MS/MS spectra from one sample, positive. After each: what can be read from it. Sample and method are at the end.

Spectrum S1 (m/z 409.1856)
[57.071, 17] C4H9+
[74.097, 100]
[75.100, 16]
[81.070, 14] C6H9+
[83.050, 19] C5H7O+
[105.070, 15] C8H9+
[107.086, 17] C8H11+
[119.086, 16] C9H11+
[121.065, 14] C8H9O+
[123.081, 16] C8H11O+
[137.060, 16] C8H9O2+
[145.101, 16] C11H13+
[147.081, 15] C10H11O+
[157.102, 17] C12H13+
[159.081, 15] C11H11O+
[163.074, 15]
[187.112, 20] C13H15O+
[189.091, 14] C12H13O2+
[199.112, 19] C14H15O+
[201.091, 14] C13H13O2+
[213.091, 17] C14H13O2+
[215.106, 20]
[218.135, 21]
[225.128, 14] C16H17O+
[243.140, 14]
[271.096, 18]
[271.133, 20] C17H19O3+
[285.113, 15]
[285.149, 18] C18H21O3+
[299.128, 14]
[299.163, 15]
[317.140, 14] C18H21O5+ loss of C3H8O3
[327.159, 24]
[345.129, 14]
[345.171, 17] C20H25O5+ loss of CH2O2 + H2O
[373.166, 14] C21H25O6+ loss of 2 H2O
Call: Ion formula probably C21H29O8+. Another ion of the same compound would help confirm this. (p = 0.86). It comes off at 314 s.

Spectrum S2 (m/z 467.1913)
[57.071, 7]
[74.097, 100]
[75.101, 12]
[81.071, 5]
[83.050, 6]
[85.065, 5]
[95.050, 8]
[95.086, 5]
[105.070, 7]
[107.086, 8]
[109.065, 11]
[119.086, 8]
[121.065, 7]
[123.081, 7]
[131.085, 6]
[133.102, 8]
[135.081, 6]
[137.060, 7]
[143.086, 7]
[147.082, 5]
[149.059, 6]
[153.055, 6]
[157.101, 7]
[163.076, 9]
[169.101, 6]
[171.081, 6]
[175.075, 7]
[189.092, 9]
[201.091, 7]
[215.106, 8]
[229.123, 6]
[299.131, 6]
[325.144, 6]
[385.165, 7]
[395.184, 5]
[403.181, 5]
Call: Ion formula probably C23H31O10+. A better scan would help confirm this. Much of the strong signal is not assigned to this ion. It comes off at 316 s.

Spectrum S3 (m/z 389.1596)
[69.034, 20] C4H5O+
[74.097, 57]
[83.050, 22] C5H7O+
[95.049, 21] C6H7O+
[107.086, 20] C8H11+
[119.086, 21] C9H11+
[145.101, 23] C11H13+
[147.080, 20] C10H11O+
[159.080, 21] C11H11O+
[169.101, 20] C13H13+
[171.117, 24] C13H15+
[173.096, 24] C12H13O+
[189.091, 22] C12H13O2+
[209.132, 25]
[211.111, 21]
[213.128, 20] C15H17O+
[225.128, 20] C16H17O+
[227.106, 25]
[237.128, 25] C17H17O+
[239.106, 24]
[239.142, 21]
[241.122, 24]
[251.107, 20] C17H15O2+
[251.143, 25]
[255.138, 28]
[265.121, 26]
[269.118, 24] C17H17O3+
[269.153, 26]
[283.133, 22] C18H19O3+
[297.148, 37]
[325.143, 37]
[331.208, 20]
[343.155, 35] C20H23O5+ loss of CH2O2
[353.136, 21]
[371.148, 33]
[389.158, 100] C21H25O7+ precursor
Call: Ion formula probably C21H25O7+. (p = 0.84). It comes off at 307 s.

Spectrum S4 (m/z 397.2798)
[57.071, 10] C4H9+
[59.050, 92] C3H7O+
[69.034, 9] C4H5O+
[74.097, 67]
[75.100, 12]
[83.050, 10] C5H7O+
[89.060, 100] C4H9O2+
[93.070, 7] C7H9+
[95.050, 7] C6H7O+
[103.076, 19] C5H11O2+
[107.086, 9] C8H11+
[109.065, 14] C7H9O+
[119.086, 8] C9H11+
[123.081, 10] C8H11O+
[135.081, 10] C9H11O+
[147.102, 11] C7H15O3+
[157.102, 8] C12H13+
[161.097, 9] C11H13O+
[171.117, 12] C13H15+
[173.096, 9] C12H13O+
[175.076, 10] C11H11O2+
[175.112, 10] C12H15O+
[183.117, 7] C14H15+
[187.112, 8] C13H15O+
[189.091, 9] C12H13O2+
[199.112, 12] C14H15O+
[201.127, 8] C14H17O+
[203.106, 7] C13H15O2+
[211.112, 7]
[215.108, 7]
[217.889, 13]
[227.108, 10]
[229.122, 9]
[231.102, 8]
[245.117, 8]
[315.160, 7]
Call: Ion C19H41O8+, likely [M+H]+ of C19H40O8; structure open. (p = 0.79). It comes off at 307 s.

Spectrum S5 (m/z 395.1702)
[74.097, 100]
[83.050, 19] C5H7O+
[107.086, 19] C8H11+
[109.065, 21] C7H9O+
[119.086, 18] C9H11+
[123.081, 20] C8H11O+
[125.060, 18] C7H9O2+
[145.101, 19] C11H13+
[147.081, 22] C10H11O+
[157.101, 18] C12H13+
[159.081, 21] C11H11O+
[159.117, 18] C12H15+
[161.096, 21] C11H13O+
[163.076, 17] C10H11O2+
[171.117, 20] C13H15+
[173.096, 26] C12H13O+
[175.076, 18] C11H11O2+
[185.133, 20] C14H17+
[187.111, 28]
[189.092, 18] C12H13O2+
[191.107, 20] C12H15O2+
[199.112, 21] C14H15O+
[203.106, 18]
[211.112, 18] C15H15O+
[213.128, 18] C15H17O+
[218.184, 24]
[229.122, 23]
[243.138, 21] C16H19O2+
[267.137, 19]
[271.133, 24] C17H19O3+
[285.148, 28]
[299.128, 21] C18H19O4+ loss of C2H8O4
[313.143, 26]
[331.156, 28] C19H23O5+ loss of CH2O2 + H2O
[359.149, 19] C20H23O6+ loss of 2 H2O
[377.161, 20] C20H25O7+ loss of H2O
Call: Ion C20H27O8+, likely [M+H]+ of C20H26O8; structure open. (p = 0.90). It comes off at 308 s.
Chance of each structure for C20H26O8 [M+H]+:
- Glaucarubolone, CC1=CC(=O)C(O)C2(C)C1CC1OC(=O)C(O)C3C(C)C(O)C4(O)OCC13C42 0.08
- CC1COC2C1C13OC4OC(=O)CC45C(C(C)(C)C)C(O)C(OC1=O)C35C2O 0.04
- CC1COC2C(O)C34C5CC(C(C)(C)C)C36CC(=O)OC6OC4(C(=O)O5)C12O 0.03
- something else 0.85

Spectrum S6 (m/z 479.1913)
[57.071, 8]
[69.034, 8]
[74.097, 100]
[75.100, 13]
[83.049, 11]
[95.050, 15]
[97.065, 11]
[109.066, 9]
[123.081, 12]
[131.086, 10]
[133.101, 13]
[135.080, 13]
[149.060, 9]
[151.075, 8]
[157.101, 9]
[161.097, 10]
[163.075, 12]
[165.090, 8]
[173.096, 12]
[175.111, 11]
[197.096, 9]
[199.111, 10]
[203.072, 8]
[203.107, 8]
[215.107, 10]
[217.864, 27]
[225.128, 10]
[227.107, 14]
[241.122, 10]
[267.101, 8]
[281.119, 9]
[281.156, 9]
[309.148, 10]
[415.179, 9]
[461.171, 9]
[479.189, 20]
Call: Ion formula probably C24H31O10+. It comes off at 316 s.

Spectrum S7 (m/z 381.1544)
[57.071, 14] C4H9+
[74.097, 100]
[83.050, 16] C5H7O+
[93.071, 13] C7H9+
[105.070, 14] C8H9+
[109.065, 15] C7H9O+
[119.086, 13] C9H11+
[121.102, 14] C9H13+
[133.101, 15] C10H13+
[135.081, 15] C9H11O+
[147.081, 13] C10H11O+
[157.101, 18]
[161.096, 17] C11H13O+
[171.117, 16] C13H15+
[173.096, 13] C12H13O+
[173.133, 13] C13H17+
[175.112, 17] C12H15O+
[187.112, 18] C13H15O+
[189.091, 13] C12H13O2+
[201.091, 15] C13H13O2+
[201.128, 16] C14H17O+
[211.112, 15] C15H15O+
[213.128, 14] C15H17O+
[215.107, 19] C14H15O2+
[217.990, 23]
[229.122, 17] C15H17O2+
[243.139, 15] C16H19O2+
[257.117, 16]
[271.133, 22] C17H19O3+
[275.128, 16] C16H19O4+
[285.112, 13]
[299.127, 14]
[299.164, 13]
[317.138, 23]
[335.151, 14]
[381.153, 18] C19H25O8+ precursor
Call: Ion C19H25O8+, likely [M+H]+ of C19H24O8; structure open. (p = 0.89). It comes off at 313 s.

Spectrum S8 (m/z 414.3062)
[57.034, 4] C3H5O+
[57.071, 11] C4H9+
[59.050, 87] C3H7O+
[74.097, 100]
[83.050, 2]
[89.060, 35] C4H9O2+
[103.076, 6] C5H11O2+
[109.065, 2]
[115.076, 6] C6H11O2+
[117.092, 20] C6H13O2+
[147.102, 6] C7H15O3+
[175.133, 4] C9H19O3+
[217.121, 3]
[243.137, 2]
[259.133, 2]
[273.149, 2]
[333.133, 2]
[333.172, 3]
[361.168, 2]
Call: Ion formula probably C19H44NO8+. (p = 0.85). It comes off at 304 s.

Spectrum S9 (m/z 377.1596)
[74.097, 42]
[93.070, 28] C7H9+
[107.086, 27] C8H11+
[109.065, 27] C7H9O+
[119.086, 28] C9H11+
[131.086, 27] C10H11+
[145.101, 28] C11H13+
[157.102, 29] C12H13+
[159.081, 31] C11H11O+
[171.117, 37] C13H15+
[173.096, 30] C12H13O+
[183.117, 29] C14H15+
[187.112, 27] C13H15O+
[197.096, 27] C14H13O+
[197.132, 31]
[199.112, 37] C14H15O+
[211.112, 39] C15H15O+
[213.128, 30] C15H17O+
[217.921, 33]
[225.128, 41] C16H17O+
[227.106, 29] C15H15O2+
[239.143, 30] C17H19O+
[243.139, 34] C16H19O2+
[253.122, 32] C17H17O2+
[257.117, 36] C16H17O3+
[257.153, 29]
[267.138, 54]
[271.133, 48]
[285.148, 49]
[295.133, 32]
[299.127, 29]
[313.143, 70]
[331.154, 55]
[341.139, 35] C20H21O5+ loss of 2 H2O
[359.150, 51] C20H23O6+ loss of H2O
[377.161, 100] C20H25O7+ precursor
Call: Composition C20H25O7+; not identified further. (p = 1.00). It comes off at 311 s.

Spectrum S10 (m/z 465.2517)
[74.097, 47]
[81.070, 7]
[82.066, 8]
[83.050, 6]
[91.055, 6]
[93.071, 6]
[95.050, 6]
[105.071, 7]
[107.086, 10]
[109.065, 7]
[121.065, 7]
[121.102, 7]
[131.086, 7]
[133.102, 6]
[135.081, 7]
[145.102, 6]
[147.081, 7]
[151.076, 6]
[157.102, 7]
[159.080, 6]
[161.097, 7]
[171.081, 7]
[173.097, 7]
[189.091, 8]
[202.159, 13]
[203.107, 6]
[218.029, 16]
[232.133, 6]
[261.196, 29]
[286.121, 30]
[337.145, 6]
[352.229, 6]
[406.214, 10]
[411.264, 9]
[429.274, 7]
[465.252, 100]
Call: Fragments with one fitting formula: 171.081 C12H11O+, 157.102 C12H13+, 151.076 C9H11O2+, 145.102 C11H13+, 135.081 C9H11O+, 133.102 C10H13+, 131.086 C10H11+, 121.102 C9H13+, 121.065 C8H9O+, 109.065 C7H9O+, 107.086 C8H11+, 105.071 C8H9+, 95.050 C6H7O+, 93.071 C7H9+, 91.055 C7H7+, 83.050 C5H7O+, 82.066 C5H8N+, 81.070 C6H9+, 74.097 C4H12N+. No formula scored well. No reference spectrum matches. It comes off at 305 s.

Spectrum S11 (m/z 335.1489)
[58.066, 53]
[83.050, 15] C5H7O+
[107.086, 15] C8H11+
[119.086, 16] C9H11+
[133.102, 16] C10H13+
[143.086, 16] C11H11+
[145.101, 23] C11H13+
[147.081, 16] C10H11O+
[157.101, 24] C12H13+
[159.081, 15] C11H11O+
[159.117, 16] C12H15+
[161.096, 18] C11H13O+
[171.117, 20] C13H15+
[173.096, 17] C12H13O+
[173.133, 15] C13H17+
[183.117, 16] C14H15+
[185.097, 16] C13H13O+
[185.133, 16] C14H17+
[187.111, 20]
[189.091, 16] C12H13O2+
[197.132, 18] C15H17+
[201.092, 17] C13H13O2+
[201.127, 23] C14H17O+
[208.145, 100]
[211.112, 17] C15H15O+
[215.106, 22] C14H15O2+
[225.128, 22] C16H17O+
[229.122, 31] C15H17O2+
[243.138, 35] C16H19O2+ loss of C2H4O4
[257.118, 17] C16H17O3+ loss of C2H6O3
[271.133, 44] C17H19O3+ loss of CH2O2 + H2O
[275.129, 14] C16H19O4+ loss of C2H4O2
[289.144, 34] C17H21O4+ loss of CH2O2
[299.128, 22] C18H19O4+ loss of 2 H2O
[317.139, 31] C18H21O5+ loss of H2O
[335.149, 41] C18H23O6+ precursor
Call: Ion C18H23O6+, likely [M+H]+ of C18H22O6; structure open. (p = 0.84). It comes off at 303 s.

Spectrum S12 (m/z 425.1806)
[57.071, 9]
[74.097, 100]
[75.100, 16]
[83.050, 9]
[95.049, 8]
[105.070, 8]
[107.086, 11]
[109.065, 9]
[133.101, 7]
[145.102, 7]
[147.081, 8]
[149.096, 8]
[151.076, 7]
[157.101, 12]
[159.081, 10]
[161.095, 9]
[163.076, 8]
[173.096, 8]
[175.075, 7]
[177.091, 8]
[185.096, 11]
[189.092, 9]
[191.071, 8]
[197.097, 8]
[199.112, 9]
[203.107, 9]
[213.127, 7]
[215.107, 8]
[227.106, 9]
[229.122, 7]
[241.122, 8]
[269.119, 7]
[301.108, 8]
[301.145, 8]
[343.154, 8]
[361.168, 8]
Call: Ion formula probably C21H29O9+. Much of the strong signal is not assigned to this ion. It comes off at 311 s.

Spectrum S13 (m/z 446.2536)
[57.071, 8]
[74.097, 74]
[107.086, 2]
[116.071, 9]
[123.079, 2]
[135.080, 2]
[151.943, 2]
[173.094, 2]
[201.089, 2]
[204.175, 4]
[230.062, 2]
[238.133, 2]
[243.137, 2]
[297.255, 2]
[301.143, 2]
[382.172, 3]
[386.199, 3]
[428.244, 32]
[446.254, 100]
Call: Precursor loses H2O to 428.244. Fragments with one fitting formula: 116.071 C5H10NO2+, 74.097 C4H12N+, 57.071 C4H9+. No formula scored well. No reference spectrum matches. It comes off at 317 s.

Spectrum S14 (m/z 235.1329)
[69.070, 6] C5H9+
[79.055, 5] C6H7+
[81.070, 11] C6H9+
[83.050, 10] C5H7O+
[91.055, 13] C7H7+
[93.070, 14] C7H9+
[95.086, 6] C7H11+
[105.070, 23] C8H9+
[107.086, 10] C8H11+
[117.070, 11] C9H9+
[119.086, 41] C9H11+
[121.101, 7] C9H13+
[129.070, 10] C10H9+
[131.086, 32] C10H11+
[133.101, 17] C10H13+
[143.086, 19] C11H11+ loss of C3H8O3
[145.101, 22] C11H13+ loss of C3H6O3
[147.081, 13] C10H11O+ loss of C4H8O2
[147.117, 12] C11H15+ loss of C3H4O3
[151.076, 9] C9H11O2+ loss of C5H8O
[156.094, 8] C12H12+•
[157.102, 6] C12H13+ loss of C2H6O3
[159.117, 7] C12H15+ loss of C2H4O3
[161.059, 5]
[161.097, 12] C11H13O+ loss of C3H6O2
[161.133, 57] C12H17+ loss of C2H2O3
[171.117, 51] C13H15+ loss of CH2O2 + H2O
[173.133, 18] C13H17+ loss of CH2O3
[175.040, 10]
[175.074, 13]
[175.112, 11] C12H15O+ loss of C2H4O2
[189.092, 12] C12H13O2+ loss of C2H6O
[189.127, 71] C13H17O+ loss of CH2O2
[199.112, 11] C14H15O+ loss of 2 H2O
[217.122, 26] C14H17O2+ loss of H2O
[235.132, 100] C14H19O3+ precursor
Call: Ion C14H19O3+, likely [M+H]+ of C14H18O3; structure open. (p = 0.87). It comes off at 313 s.

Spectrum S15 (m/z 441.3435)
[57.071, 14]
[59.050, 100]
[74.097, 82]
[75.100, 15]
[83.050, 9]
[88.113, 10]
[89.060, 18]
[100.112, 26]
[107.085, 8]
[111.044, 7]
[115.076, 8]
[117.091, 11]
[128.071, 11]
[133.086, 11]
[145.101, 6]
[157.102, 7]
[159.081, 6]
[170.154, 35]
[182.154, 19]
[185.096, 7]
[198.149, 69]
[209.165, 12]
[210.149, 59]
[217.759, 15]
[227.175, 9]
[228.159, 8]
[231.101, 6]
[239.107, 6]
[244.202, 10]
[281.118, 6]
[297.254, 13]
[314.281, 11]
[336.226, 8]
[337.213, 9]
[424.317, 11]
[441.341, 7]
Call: Precursor loses NH3 to 424.317. Fragments with one fitting formula: 157.102 C12H13+, 145.101 C11H13+, 133.086 C6H13O3+, 128.071 C6H10NO2+, 117.091 C6H13O2+, 115.076 C6H11O2+, 111.044 C6H7O2+, 107.085 C8H11+, 100.112 C6H14N+, 89.060 C4H9O2+, 88.113 C5H14N+, 83.050 C5H7O+, 74.097 C4H12N+. Often a marker: 89.060 (polyethylene glycol unit); isomers are possible. No formula scored well. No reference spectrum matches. It comes off at 313 s.

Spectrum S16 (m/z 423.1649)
[74.097, 100]
[83.050, 17] C5H7O+
[93.070, 13] C7H9+
[95.086, 14] C7H11+
[107.086, 17] C8H11+
[109.065, 20] C7H9O+
[119.086, 13] C9H11+
[145.101, 16] C11H13+
[147.081, 13] C10H11O+
[157.102, 13] C12H13+
[159.081, 14] C11H11O+
[161.096, 16] C11H13O+
[171.117, 21] C13H15+
[173.097, 14] C12H13O+
[175.076, 16] C11H11O2+
[185.096, 15] C13H13O+
[203.107, 13] C13H15O2+
[211.112, 15] C15H15O+
[215.107, 14] C14H15O2+
[218.138, 29]
[225.128, 13] C16H17O+
[227.106, 14] C15H15O2+
[227.143, 14] C16H19O+
[229.123, 14] C15H17O2+
[239.107, 16] C16H15O2+
[241.124, 15] C16H17O2+
[255.137, 16]
[257.119, 18] C16H17O3+
[267.138, 14] C18H19O2+
[285.113, 13] C17H17O4+
[295.133, 15] C19H19O3+
[299.129, 19] C18H19O4+
[313.144, 17] C19H21O4+
[341.138, 19]
[359.149, 19] C20H23O6+ loss of CH2O2 + H2O
[423.160, 34]
Call: Ion C21H27O9+, likely [M+H]+ of C21H26O9; structure open. (p = 0.90). It comes off at 305 s.

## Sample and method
Source given for the study: environmental samples
Acquired on: Q Exactive HF
Study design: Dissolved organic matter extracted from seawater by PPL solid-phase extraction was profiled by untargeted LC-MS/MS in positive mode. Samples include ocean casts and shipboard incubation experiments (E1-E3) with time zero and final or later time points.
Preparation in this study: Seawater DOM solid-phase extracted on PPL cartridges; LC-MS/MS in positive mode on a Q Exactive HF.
Material: seawater dissolved organic matter
Method: LC-MS/MS positive mode, Q Exactive HF
Setting: ocean cast 12
Extract: PPL solid-phase extraction
Project: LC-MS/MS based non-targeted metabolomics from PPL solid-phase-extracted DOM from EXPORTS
